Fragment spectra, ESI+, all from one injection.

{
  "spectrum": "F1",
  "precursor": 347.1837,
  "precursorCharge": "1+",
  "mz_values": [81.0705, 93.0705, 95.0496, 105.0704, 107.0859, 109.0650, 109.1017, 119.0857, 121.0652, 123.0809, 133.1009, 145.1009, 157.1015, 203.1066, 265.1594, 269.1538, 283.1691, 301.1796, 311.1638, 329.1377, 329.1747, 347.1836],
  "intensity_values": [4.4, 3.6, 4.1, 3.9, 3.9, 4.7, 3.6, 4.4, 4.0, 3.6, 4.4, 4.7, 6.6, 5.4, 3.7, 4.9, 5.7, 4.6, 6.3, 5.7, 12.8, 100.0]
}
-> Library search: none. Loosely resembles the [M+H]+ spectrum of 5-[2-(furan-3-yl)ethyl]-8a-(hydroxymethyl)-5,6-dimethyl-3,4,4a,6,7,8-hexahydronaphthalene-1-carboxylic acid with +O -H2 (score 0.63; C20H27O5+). Tentative formulas, best first: C20H27O5+ (95% of fragment height). If C20H27O5+: peaks explained: 329.1747 C20H25O4+, 311.1638 C20H23O3+, 301.1796 C19H25O3+, 283.1691 C19H23O2+, 269.1538 C18H21O2+, 265.1594 C19H21O+, 203.1066 C13H15O2+, 157.1015 C12H13+, 121.0652 C8H9O+, 119.0857 C9H11+, 109.1017 C8H13+, 109.0650 C7H9O+, 107.0859 C8H11+, 105.0704 C8H9+, 95.0496 C6H7O+, 93.0705 C7H9+, 81.0705 C6H9+. Neutral losses: H2O to 329.1747, 2 H2O to 311.1638, CH2O2 to 301.1796, CH2O2 + H2O to 283.1691. RT = 395 s

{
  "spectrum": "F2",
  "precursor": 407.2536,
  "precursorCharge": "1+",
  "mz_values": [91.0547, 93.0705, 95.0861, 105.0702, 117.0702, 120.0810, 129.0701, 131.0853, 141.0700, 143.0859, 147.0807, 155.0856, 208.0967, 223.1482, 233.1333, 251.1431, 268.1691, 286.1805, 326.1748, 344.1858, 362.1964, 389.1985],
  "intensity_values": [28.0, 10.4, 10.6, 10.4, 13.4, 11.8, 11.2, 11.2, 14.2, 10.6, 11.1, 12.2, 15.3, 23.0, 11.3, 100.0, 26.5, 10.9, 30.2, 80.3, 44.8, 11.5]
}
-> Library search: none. Tentative formulas, best first: C22H35N2O5+ (76% of fragment height). Neutral losses: C2H7N to 362.1964. By mass alone: 155.0856 C12H11+, 143.0859 C11H11+, 141.0700 C11H9+, 129.0701 C10H9+, 120.0810 C8H10N+, 117.0702 C9H9+, 105.0702 C8H9+, 95.0861 C7H11+, 93.0705 C7H9+, 91.0547 C7H7+. RT = 396 s

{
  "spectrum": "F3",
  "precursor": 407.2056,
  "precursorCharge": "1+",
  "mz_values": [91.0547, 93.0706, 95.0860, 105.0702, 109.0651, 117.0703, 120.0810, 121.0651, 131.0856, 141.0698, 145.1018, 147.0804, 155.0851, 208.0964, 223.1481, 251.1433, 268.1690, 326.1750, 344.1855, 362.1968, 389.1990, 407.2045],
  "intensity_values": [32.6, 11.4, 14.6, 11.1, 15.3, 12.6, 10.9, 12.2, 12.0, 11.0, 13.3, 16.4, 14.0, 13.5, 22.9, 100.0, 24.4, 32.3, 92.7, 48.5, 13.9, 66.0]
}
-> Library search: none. No confident formula. By mass alone: 141.0698 C11H9+, 121.0651 C8H9O+, 120.0810 C8H10N+, 117.0703 C9H9+, 109.0651 C7H9O+, 105.0702 C8H9+, 95.0860 C7H11+, 93.0706 C7H9+, 91.0547 C7H7+. RT = 398 s

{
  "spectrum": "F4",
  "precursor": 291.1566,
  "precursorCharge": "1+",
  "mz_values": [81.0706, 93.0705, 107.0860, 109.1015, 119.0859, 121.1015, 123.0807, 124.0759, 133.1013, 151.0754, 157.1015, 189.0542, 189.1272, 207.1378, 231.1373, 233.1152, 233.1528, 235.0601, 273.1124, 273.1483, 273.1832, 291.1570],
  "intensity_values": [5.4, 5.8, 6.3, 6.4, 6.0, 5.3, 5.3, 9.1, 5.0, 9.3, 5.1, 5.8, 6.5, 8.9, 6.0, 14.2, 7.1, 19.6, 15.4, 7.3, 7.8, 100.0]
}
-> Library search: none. No confident formula. By mass alone: 124.0759 C7H10NO+, 119.0859 C9H11+, 109.1015 C8H13+, 107.0860 C8H11+, 93.0705 C7H9+. RT = 398 s

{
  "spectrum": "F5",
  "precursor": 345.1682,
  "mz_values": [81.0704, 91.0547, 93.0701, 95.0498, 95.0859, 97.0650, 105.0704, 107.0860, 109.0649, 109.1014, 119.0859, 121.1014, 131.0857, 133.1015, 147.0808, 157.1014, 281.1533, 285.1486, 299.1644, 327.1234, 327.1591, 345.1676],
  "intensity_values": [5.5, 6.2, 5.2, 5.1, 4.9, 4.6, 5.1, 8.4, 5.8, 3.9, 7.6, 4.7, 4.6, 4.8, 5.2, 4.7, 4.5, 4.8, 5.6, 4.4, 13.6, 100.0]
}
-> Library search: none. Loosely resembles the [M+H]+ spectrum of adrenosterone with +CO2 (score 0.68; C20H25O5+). Tentative formulas, best first: C20H25O5+ (96% of fragment height). If C20H25O5+: fragments: 327.1591 C20H23O4+, 299.1644 C19H23O3+, 285.1486 C18H21O3+, 281.1533 C19H21O2+, 157.1014 C12H13+, 147.0808 C10H11O+, 119.0859 C9H11+, 109.1014 C8H13+, 109.0649 C7H9O+, 107.0860 C8H11+, 105.0704 C8H9+, 97.0650 C6H9O+, 95.0859 C7H11+, 95.0498 C6H7O+, 93.0701 C7H9+, 91.0547 C7H7+, 81.0704 C6H9+. Neutral losses: H2O to 327.1591, CH2O2 to 299.1644, C2H4O2 to 285.1486, CH2O2 + H2O to 281.1533. RT = 401 s

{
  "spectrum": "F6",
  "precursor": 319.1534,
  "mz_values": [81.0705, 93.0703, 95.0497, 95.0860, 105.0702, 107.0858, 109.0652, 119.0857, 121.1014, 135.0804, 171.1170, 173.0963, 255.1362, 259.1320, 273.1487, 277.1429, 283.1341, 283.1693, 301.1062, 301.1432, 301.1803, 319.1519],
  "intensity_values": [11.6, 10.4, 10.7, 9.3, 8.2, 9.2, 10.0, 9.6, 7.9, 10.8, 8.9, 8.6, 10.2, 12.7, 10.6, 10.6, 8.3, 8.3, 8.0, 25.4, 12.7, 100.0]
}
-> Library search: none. No confident formula. Neutral losses: H2O to 301.1432, C2H2O to 277.1429, CH2O2 to 273.1487, C2H4O2 to 259.1320. By mass alone: 171.1170 C13H15+, 119.0857 C9H11+, 109.0652 C7H9O+, 107.0858 C8H11+, 105.0702 C8H9+, 95.0860 C7H11+, 95.0497 C6H7O+, 93.0703 C7H9+, 81.0705 C6H9+. RT = 404 s

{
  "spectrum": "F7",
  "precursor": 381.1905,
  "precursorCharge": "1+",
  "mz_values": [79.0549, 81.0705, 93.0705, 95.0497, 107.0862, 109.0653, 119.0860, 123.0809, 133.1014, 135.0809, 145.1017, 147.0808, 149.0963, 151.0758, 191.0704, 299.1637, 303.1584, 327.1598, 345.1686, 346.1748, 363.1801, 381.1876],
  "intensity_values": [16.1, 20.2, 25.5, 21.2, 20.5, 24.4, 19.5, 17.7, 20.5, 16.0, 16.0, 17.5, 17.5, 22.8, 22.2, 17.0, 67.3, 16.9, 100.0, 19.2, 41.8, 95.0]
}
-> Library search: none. No confident formula. Neutral losses: H2O to 363.1801, 3 H2O to 327.1598. By mass alone: 151.0758 C9H11O2+, 149.0963 C10H13O+, 119.0860 C9H11+, 109.0653 C7H9O+, 107.0862 C8H11+, 95.0497 C6H7O+, 93.0705 C7H9+, 81.0705 C6H9+. RT = 405 s

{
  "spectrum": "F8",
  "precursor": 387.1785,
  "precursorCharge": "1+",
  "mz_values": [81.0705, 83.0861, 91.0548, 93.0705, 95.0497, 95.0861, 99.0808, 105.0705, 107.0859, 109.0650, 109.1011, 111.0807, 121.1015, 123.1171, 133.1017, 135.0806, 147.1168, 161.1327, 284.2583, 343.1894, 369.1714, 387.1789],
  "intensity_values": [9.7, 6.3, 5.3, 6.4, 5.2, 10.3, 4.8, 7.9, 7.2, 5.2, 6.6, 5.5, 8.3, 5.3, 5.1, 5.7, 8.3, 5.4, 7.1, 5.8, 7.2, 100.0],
  "assignment": ["C6H9+", "C6H11+", "C7H7+", "C7H9+", "C6H7O+", "C7H11+", "C6H11O+", "C8H9+", "C8H11+", "C7H9O+", "C8H13+", "C7H11O+", "", "C9H15+", "", "", "C11H15+", "C12H17+", "", "C19H28NaO4+ (CO2 lost)", "", "C20H28NaO6+ (precursor)"]
}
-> Likely formula C20H28O6 ([M+Na]+, ion C20H28NaO6+). This scan alone may not settle the call. (p = 0.71). RT = 408 s

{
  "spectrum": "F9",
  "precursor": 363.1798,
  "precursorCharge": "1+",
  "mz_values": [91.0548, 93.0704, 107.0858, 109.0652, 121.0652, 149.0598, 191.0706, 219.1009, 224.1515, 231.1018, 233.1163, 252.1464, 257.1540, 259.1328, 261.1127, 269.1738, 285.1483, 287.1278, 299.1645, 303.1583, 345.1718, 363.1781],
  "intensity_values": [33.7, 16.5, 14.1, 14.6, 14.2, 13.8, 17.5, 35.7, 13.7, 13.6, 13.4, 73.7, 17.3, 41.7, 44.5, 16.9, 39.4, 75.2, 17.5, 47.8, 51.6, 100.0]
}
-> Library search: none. No confident formula. Neutral losses: C2H4O2 to 303.1583, CH2O2 + H2O to 299.1645. By mass alone: 121.0652 C8H9O+, 109.0652 C7H9O+, 107.0858 C8H11+, 93.0704 C7H9+, 91.0548 C7H7+. RT = 411 s

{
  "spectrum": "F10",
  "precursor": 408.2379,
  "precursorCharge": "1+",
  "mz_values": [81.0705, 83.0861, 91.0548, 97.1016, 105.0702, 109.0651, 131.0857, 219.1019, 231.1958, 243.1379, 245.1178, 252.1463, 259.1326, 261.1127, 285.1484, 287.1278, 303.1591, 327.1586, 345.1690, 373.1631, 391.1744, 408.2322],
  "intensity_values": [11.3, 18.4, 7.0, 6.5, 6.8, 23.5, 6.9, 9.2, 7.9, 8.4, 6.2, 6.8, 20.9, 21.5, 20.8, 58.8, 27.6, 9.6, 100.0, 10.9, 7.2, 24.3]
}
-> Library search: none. Tentative formulas, best first: C22H34NO6+ (74% of fragment height). If C22H34NO6+: assigned ions: 345.1690 C20H25O5+, 327.1586 C20H23O4+, 303.1591 C18H23O4+, 261.1127 C15H17O4+, 259.1326 C16H19O3+, 245.1178 C15H17O3+, 243.1379 C16H19O2+, 231.1958 C13H27O3+, 219.1019 C13H15O3+, 109.0651 C7H9O+, 105.0702 C8H9+, 97.1016 C7H13+, 91.0548 C7H7+, 83.0861 C6H11+, 81.0705 C6H9+. RT = 412 s

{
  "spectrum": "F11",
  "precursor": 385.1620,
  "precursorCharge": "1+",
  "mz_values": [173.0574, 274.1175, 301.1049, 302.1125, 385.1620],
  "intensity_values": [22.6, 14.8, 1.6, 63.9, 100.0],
  "assignment": ["C9H10NaO2+", "C14H19NaO4+•", "", "C15H19NaO5+•", "C20H26NaO6+ (precursor)"]
}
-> Best ion formula, uncertain: C20H26NaO6+. (p = 0.73). RT = 415 s

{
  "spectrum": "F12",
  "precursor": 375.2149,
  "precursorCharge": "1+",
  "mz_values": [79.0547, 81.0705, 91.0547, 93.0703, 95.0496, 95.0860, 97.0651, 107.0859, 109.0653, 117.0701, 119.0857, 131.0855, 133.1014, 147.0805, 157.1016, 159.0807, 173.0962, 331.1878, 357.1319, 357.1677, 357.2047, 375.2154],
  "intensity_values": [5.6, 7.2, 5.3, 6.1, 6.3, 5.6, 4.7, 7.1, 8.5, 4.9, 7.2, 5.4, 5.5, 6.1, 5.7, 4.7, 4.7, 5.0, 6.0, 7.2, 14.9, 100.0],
  "assignment": ["C6H7+", "C6H9+", "C7H7+", "C7H9+", "C6H7O+", "C7H11+", "C6H9O+", "C8H11+", "C7H9O+", "C9H9+", "C9H11+", "", "", "C10H11O+", "C12H13+", "C11H11O+", "C12H13O+", "", "", "", "", "C22H31O5+ (precursor)"]
}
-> Best ion formula, uncertain: C22H31O5+. This scan alone may not settle the call. (p = 0.70). RT = 418 s

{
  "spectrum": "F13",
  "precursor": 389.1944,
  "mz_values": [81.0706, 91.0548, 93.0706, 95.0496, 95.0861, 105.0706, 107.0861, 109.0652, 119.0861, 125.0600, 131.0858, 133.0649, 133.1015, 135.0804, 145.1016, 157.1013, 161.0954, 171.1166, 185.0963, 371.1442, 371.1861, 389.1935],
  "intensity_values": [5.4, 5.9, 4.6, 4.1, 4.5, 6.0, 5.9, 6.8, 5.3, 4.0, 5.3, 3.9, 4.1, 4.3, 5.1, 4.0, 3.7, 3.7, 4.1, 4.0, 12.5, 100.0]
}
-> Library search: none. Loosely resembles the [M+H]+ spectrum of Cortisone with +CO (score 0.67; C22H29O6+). Tentative formulas, best first: C22H29O6+ (90% of fragment height). If C22H29O6+: assigned ions: 371.1861 C22H27O5+, 185.0963 C13H13O+, 171.1166 C13H15+, 161.0954 C11H13O+, 157.1013 C12H13+, 133.0649 C9H9O+, 125.0600 C7H9O2+, 119.0861 C9H11+, 109.0652 C7H9O+, 107.0861 C8H11+, 105.0706 C8H9+, 95.0861 C7H11+, 95.0496 C6H7O+, 93.0706 C7H9+, 91.0548 C7H7+, 81.0706 C6H9+. RT = 423 s

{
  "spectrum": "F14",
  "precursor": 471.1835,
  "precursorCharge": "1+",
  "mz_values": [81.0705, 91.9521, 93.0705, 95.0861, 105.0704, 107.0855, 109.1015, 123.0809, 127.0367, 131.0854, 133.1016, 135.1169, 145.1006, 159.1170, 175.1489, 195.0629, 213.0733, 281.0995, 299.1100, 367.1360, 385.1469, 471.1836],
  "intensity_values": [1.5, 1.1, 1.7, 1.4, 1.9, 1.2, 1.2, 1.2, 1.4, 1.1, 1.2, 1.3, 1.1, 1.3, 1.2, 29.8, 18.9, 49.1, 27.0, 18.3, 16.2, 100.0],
  "assignment": ["", "", "", "", "", "", "", "", "", "", "", "", "", "", "", "C8H12NaO4+", "C8H14NaO5+", "C12H18NaO6+", "C12H20NaO7+", "C16H24NaO8+", "C16H26NaO9+ (C4H6O2 lost)", "C20H32NaO11+ (precursor)"]
}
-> [M+Na]+ of C20H32O11, probably CC(O)CC(=O)OC(C)CC(=O)OC(C)CC(=O)OC(C)CC(=O)OC(C)CC(=O)O. Likely class: Carboxylic acids and derivatives. (p = 0.77). RT = 426 s.
Possible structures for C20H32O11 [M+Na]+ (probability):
  77% CC(O)CC(=O)OC(C)CC(=O)OC(C)CC(=O)OC(C)CC(=O)OC(C)CC(=O)O
  23% none of these

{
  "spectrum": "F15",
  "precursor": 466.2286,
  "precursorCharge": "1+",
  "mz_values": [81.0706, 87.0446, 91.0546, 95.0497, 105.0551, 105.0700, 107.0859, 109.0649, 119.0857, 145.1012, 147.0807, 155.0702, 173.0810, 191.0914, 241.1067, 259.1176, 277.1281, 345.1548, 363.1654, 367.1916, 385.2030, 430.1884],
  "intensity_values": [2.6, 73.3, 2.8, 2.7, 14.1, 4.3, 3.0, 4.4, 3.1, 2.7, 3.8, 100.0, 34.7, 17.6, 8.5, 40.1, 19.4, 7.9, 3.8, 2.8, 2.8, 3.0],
  "assignment": ["", "C4H7O2+", "", "", "C4H9O3+", "C8H9+", "", "C7H9O+", "", "", "", "C8H11O3+", "C8H13O4+", "C8H15O5+", "C12H17O5+", "C12H19O6+", "C12H21O7+", "C16H25O8+", "", "", "", ""]
}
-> [M+NH4]+ of C20H32O11, probably CC(O)CC(=O)OC(C)CC(=O)OC(C)CC(=O)OC(C)CC(=O)OC(C)CC(=O)O. Likely class: Carboxylic acids and derivatives. (p = 0.72). RT = 427 s.
Possible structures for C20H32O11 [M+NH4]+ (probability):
  72% CC(O)CC(=O)OC(C)CC(=O)OC(C)CC(=O)OC(C)CC(=O)OC(C)CC(=O)O
  28% none of these

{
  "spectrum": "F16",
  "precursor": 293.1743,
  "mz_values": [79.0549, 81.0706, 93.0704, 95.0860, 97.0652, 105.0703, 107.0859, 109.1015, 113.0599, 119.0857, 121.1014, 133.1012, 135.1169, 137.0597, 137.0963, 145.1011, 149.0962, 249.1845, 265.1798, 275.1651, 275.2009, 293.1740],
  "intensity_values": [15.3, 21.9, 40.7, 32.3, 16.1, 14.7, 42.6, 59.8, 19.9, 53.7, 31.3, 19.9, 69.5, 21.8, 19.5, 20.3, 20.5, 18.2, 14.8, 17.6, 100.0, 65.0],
  "assignment": ["C6H7+", "C6H9+", "C7H9+", "C7H11+", "C6H9O+", "C8H9+", "C8H11+", "C8H13+", "C6H9O2+", "C9H11+", "", "", "C10H15+", "C8H9O2+", "C9H13O+", "", "C10H13O+", "C16H25O2+ (CO2 lost)", "C16H25O3+ (CO lost)", "C17H23O3+ (H2O lost)", "", "C17H25O4+ (precursor)"]
}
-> The ion is C17H25O4+. (p = 0.99). RT = 433 s

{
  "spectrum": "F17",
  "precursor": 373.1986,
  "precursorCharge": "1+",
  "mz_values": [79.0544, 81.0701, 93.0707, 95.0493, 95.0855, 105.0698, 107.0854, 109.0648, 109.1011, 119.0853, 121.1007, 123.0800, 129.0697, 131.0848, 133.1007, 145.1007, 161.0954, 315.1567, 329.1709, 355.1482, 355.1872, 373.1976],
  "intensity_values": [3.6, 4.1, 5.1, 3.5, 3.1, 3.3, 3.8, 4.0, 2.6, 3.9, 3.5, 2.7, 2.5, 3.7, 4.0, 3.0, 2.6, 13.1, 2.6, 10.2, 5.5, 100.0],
  "assignment": ["C6H7+", "C6H9+", "C7H9+", "C6H7O+", "C7H11+", "C8H9+", "C8H11+", "C7H9O+", "C8H13+", "C9H11+", "", "", "C10H9+", "", "", "", "C11H13O+", "C17H24NaO4+ (C3H6O lost)", "", "", "C20H28NaO4+ (H2O lost)", "C20H30NaO5+ (precursor)"]
}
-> Best ion formula, uncertain: C20H30NaO5+. (p = 0.65). RT = 436 s

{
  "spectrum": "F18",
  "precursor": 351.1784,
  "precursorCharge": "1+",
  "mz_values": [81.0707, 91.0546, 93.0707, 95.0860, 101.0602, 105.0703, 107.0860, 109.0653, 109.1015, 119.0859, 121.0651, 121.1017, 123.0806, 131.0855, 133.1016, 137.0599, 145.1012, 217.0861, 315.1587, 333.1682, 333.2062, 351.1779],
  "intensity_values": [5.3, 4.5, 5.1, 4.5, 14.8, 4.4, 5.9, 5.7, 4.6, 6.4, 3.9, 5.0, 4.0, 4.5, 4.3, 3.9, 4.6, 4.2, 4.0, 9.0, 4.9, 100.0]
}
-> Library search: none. No confident formula. Neutral losses: H2O to 333.1682, 2 H2O to 315.1587. By mass alone: 121.0651 C8H9O+, 119.0859 C9H11+, 109.1015 C8H13+, 109.0653 C7H9O+, 107.0860 C8H11+, 105.0703 C8H9+, 101.0602 C5H9O2+, 95.0860 C7H11+, 91.0546 C7H7+. RT = 438 s

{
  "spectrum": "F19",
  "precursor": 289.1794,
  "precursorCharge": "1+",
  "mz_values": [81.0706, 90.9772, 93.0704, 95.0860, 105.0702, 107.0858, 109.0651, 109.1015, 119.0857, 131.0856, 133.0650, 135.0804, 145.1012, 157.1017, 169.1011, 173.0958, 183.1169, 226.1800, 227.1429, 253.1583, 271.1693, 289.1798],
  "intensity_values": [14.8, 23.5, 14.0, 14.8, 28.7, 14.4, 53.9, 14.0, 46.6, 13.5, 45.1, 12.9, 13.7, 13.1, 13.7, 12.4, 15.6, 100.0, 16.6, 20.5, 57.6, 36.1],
  "assignment": ["C6H9+", "", "C7H9+", "C7H11+", "C8H9+", "C8H11+", "C7H9O+", "C8H13+", "C9H11+", "", "C9H9O+", "", "", "C12H13+", "C13H13+", "C12H13O+", "C14H15+", "", "C16H19O+ (C2H6O2 lost)", "C18H21O+ (2 H2O lost)", "C18H23O2+ (H2O lost)", "C18H25O3+ (precursor)"]
}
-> The ion is C18H25O3+. (p = 1.00). RT = 440 s

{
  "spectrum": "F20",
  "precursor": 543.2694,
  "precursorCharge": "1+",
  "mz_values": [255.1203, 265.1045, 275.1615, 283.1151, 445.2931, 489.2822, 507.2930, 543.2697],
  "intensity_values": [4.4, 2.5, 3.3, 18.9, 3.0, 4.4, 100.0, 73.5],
  "assignment": ["C11H20NaO5+", "", "", "C12H20NaO6+", "", "", "C26H44NaO8+ (HCl lost)", "C26H45ClNaO8+ (precursor)"]
}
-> Best ion formula, uncertain: C26H45ClNaO8+. (p = 0.68). RT = 445 s

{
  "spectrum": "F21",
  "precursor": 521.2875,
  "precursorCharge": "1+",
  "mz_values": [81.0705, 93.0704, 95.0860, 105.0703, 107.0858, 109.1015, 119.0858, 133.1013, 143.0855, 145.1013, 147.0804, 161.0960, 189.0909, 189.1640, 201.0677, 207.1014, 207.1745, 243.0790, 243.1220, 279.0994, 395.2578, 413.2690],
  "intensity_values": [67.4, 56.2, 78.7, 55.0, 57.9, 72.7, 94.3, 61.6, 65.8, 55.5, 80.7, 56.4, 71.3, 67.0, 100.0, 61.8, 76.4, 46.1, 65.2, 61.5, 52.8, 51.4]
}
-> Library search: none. No confident formula. By mass alone: 143.0855 C11H11+, 119.0858 C9H11+, 109.1015 C8H13+, 107.0858 C8H11+, 105.0703 C8H9+, 95.0860 C7H11+, 93.0704 C7H9+, 81.0705 C6H9+. RT = 445 s

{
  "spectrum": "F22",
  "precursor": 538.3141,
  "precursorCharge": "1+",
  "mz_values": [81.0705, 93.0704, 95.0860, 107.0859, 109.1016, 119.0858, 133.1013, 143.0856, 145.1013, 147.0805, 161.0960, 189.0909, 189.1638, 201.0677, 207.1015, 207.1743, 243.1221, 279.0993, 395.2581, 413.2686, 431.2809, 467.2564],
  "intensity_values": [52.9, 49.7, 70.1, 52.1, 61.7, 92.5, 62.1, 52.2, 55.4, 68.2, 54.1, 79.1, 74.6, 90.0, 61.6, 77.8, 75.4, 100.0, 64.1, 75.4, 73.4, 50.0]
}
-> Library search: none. Tentative formulas, best first: C25H49NO9P+ (95% of fragment height). If right, neutral C25H48NO9P, [M+H]+. If C25H49NO9P+: fragments: 467.2564 C25H40O6P+, 279.0993 C11H20O6P+, 243.1221 C12H19O5+, 207.1743 C14H23O+, 207.1015 C12H15O3+, 201.0677 C9H14O3P+, 189.1638 C14H21+, 189.0909 C12H13O2+, 161.0960 C11H13O+, 147.0805 C10H11O+, 143.0856 C11H11+, 119.0858 C9H11+, 109.1016 C8H13+, 107.0859 C8H11+, 95.0860 C7H11+, 93.0704 C7H9+, 81.0705 C6H9+. RT = 445 s

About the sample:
Source given for the study: environmental samples
Mass spectrometer: Q Exactive
Method: IODA acquisition, positive mode
Material: seawater dissolved organic matter
Dataset: IODA Seawater Metabolomics from California Redtide 2020
